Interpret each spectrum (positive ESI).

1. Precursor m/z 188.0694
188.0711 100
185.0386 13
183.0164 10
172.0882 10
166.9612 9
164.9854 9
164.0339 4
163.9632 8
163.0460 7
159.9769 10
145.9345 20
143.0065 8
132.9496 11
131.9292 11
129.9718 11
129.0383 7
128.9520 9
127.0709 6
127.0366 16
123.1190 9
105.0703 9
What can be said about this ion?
Best ion formula, uncertain: C11H10NO2+. This scan alone may not settle the call. Retention 0.5 min.

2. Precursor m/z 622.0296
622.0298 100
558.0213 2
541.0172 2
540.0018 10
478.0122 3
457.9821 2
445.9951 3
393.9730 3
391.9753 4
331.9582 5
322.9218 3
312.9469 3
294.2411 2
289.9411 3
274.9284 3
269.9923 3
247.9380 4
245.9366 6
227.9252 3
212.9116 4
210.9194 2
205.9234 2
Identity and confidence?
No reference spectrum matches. No confident formula. Losses from the precursor: C6H8O6 to 445.9951. Retention 0.9 min.

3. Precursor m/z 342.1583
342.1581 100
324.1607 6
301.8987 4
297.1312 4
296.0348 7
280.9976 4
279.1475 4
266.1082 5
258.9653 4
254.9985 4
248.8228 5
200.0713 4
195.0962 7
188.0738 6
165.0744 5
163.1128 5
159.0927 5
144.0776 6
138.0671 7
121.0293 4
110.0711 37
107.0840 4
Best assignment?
Composition C17H20N5O3+; not identified further. This scan alone may not settle the call. Retention 1.3 min.
Peaks: m/z 342.1581 C17H20N5O3+ (precursor); m/z 200.0713 C12H10NO2+; m/z 163.1128 C11H15O+; m/z 159.0927 C10H11N2+; m/z 144.0776 C5H10N3O2+; m/z 138.0671 C6H8N3O+; m/z 121.0293 C7H5O2+; m/z 110.0711 C5H8N3+

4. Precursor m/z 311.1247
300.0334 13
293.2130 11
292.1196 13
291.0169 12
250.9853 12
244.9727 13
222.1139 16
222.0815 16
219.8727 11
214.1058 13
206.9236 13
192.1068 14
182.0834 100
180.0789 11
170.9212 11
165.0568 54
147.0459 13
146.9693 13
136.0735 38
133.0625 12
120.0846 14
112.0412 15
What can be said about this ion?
Tentatively Glutamyltyrosine, NC(CCC(=O)NC(Cc1ccc(O)cc1)C(=O)O)C(=O)O or a related isomer (C14H18N2O6, [M+H]+). Class: Carboxylic acids and derivatives. Retention 1.4 min.
Peaks: m/z 222.1139 C12H16NO3+; m/z 182.0834 C9H12NO3+; m/z 147.0459 C9H7O2+; m/z 133.0625 C4H9N2O3+
Structure candidates for C14H18N2O6 [M+H]+, most likely first: Glutamyltyrosine, NC(CCC(=O)NC(Cc1ccc(O)cc1)C(=O)O)C(=O)O: 35%; alpha-Glutamyl-Tyrosine, NC(CCC(=O)O)C(=O)NC(Cc1ccc(O)cc1)C(=O)O: 11%; not listed: 54%

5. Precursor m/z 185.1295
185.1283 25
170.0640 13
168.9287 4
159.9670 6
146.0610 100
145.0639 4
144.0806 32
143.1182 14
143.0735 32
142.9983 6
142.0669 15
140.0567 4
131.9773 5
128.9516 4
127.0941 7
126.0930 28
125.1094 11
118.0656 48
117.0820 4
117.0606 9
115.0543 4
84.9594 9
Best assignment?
Composition C9H17N2O2+; not identified further. Some main peaks are unassigned, so the spectrum may be mixed. Retention 1.5 min.

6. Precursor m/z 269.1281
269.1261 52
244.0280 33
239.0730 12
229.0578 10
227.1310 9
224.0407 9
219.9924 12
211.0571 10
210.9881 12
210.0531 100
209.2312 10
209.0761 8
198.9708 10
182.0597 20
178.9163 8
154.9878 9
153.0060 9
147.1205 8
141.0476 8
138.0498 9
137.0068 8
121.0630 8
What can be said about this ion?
C14H18N2NaO2+; most likely C14H18N2O2 as [M+Na]+. No structure assigned. This ion alone may not settle the call. Retention 1.7 min.
Peaks: m/z 269.1261 C14H18N2NaO2+ (precursor); m/z 210.0531 C11H9NNaO2+; m/z 121.0630 C6H10NaO+

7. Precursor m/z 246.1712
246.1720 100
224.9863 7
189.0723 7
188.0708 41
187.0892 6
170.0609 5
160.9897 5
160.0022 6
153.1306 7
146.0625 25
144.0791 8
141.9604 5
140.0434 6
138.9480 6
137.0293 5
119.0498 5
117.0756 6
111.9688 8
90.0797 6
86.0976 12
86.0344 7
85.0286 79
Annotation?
Best ion formula, uncertain: C12H24NO4+. Retention 1.7 min.
Peaks: m/z 246.1720 C12H24NO4+ (precursor); m/z 119.0498 C8H7O+; m/z 86.0976 C5H12N+; m/z 85.0286 C4H5O2+

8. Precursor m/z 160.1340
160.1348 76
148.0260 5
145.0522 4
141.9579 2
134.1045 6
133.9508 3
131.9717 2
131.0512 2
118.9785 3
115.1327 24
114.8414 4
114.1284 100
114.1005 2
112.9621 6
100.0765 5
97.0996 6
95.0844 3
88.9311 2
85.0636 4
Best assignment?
Composition C8H18NO2+; not identified further. Class: Carboxylic acids and derivatives. This scan alone may not settle the call. Retention 1.9 min.
Peaks: m/z 160.1348 C8H18NO2+ (precursor); m/z 114.1284 C7H16N+; m/z 100.0765 C5H10NO+

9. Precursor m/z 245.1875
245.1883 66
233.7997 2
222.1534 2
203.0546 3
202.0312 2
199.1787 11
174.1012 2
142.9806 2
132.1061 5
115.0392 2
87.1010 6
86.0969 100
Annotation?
Tentatively Leucylleucine, CC(C)CC(N)C(=O)NC(CC(C)C)C(=O)O or a related isomer (C12H24N2O3, [M+H]+). Class: Carboxylic acids and derivatives. This scan alone may not settle the call. Retention 1.9 min.
Peaks: m/z 245.1883 C12H25N2O3+ (precursor); m/z 86.0969 C5H12N+
Structure candidates for C12H24N2O3 [M+H]+, most likely first: Leucylleucine, CC(C)CC(N)C(=O)NC(CC(C)C)C(=O)O: 24%; H-Leu-Ile-OH, CCC(C)C(NC(=O)C(N)CC(C)C)C(=O)O: 9%; H-Ile-Leu-OH, CCC(C)C(N)C(=O)NC(CC(C)C)C(=O)O: 4%; not listed: 63%

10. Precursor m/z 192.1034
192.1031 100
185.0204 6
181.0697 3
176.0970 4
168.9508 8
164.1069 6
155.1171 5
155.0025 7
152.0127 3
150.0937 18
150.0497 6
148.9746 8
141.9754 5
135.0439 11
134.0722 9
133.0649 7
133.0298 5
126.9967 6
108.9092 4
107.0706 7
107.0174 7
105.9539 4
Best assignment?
Composition C11H14NO2+; not identified further. This scan alone may not settle the call. Retention 2.0 min.

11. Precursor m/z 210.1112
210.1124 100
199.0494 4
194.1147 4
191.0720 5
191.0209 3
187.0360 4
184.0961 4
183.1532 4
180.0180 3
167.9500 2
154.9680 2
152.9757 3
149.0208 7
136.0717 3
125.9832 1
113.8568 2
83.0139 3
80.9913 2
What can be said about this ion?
Best ion formula, uncertain: C9H17NNaO3+. This scan alone may not settle the call. Retention 2.2 min.

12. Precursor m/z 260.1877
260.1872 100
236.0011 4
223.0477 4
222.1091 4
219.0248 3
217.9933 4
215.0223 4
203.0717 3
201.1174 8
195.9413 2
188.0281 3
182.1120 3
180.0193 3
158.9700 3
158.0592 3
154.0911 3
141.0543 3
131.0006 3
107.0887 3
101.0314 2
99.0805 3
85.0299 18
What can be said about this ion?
Composition C13H26NO4+; not identified further. This scan alone may not settle the call. Retention 2.4 min.

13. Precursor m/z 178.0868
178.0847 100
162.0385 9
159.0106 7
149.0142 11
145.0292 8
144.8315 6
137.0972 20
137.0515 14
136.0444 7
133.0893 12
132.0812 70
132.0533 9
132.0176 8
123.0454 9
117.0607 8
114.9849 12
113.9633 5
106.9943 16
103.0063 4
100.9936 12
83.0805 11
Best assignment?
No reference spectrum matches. Tentative formulas, best first: C10H12NO2+ (25% of fragment height). Top candidate: [M+H]+ of C10H11NO2. If C10H12NO2+: main product ions: 132.0812 C9H10N+, 123.0454 C7H7O2+. Losses from the precursor: CH2O2 to 132.0812. Retention 2.4 min.

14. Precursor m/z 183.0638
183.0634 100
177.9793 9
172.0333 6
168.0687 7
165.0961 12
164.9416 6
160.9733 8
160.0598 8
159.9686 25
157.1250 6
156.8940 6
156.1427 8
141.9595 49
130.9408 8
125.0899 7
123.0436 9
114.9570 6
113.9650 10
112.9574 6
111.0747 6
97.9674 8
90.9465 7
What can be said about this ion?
Reads as inorganic or metal-containing ion. This scan alone may not settle the call. Retention 2.5 min.

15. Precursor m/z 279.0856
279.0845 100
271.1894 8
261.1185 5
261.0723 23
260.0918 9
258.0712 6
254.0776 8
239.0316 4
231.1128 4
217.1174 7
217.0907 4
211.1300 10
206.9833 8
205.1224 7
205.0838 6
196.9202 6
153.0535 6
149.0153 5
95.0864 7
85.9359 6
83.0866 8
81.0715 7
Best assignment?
Best ion formula, uncertain: C12H16NaO6+. This scan alone may not settle the call. Retention 2.6 min.

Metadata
Species: Homo sapiens
Mass spectrometer: maXis 4G
Preparation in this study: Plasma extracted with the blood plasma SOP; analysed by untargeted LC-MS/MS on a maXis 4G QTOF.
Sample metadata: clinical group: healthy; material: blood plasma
Dataset: Nobel twin study blood plasma
Keywords: blood, serum, twins, NAFLD, Cirrhosis
